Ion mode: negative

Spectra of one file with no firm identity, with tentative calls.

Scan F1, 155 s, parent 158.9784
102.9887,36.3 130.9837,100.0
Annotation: Probably not a sample metabolite as such: magnesium adduct ion, MgC3H3O6-. Confidence 0.86.

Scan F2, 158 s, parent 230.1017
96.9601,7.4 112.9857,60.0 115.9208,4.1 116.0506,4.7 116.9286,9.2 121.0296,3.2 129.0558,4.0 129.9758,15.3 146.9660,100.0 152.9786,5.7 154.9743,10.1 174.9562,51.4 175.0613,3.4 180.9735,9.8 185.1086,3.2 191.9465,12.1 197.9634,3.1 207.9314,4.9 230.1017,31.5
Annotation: The ion is C13H13N2O2-. The selected precursor is its M+1 isotope peak.

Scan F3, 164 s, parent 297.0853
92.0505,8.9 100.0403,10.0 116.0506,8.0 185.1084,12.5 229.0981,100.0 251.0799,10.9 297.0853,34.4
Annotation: Tentative composition C14H14N2NaO4-. This ion alone may not settle the call. Confidence 0.86.
Peak assignments: 297.0853 C14H14N2NaO4- precursor; 251.0799 C13H12N2NaO2- (CH2O2 lost); 229.0981 C13H13N2O2- (CHNaO2 lost); 185.1084 C12H13N2-; 116.0506 C8H6N-; 100.0403 C4H6NO2-; 92.0505 C6H6N-
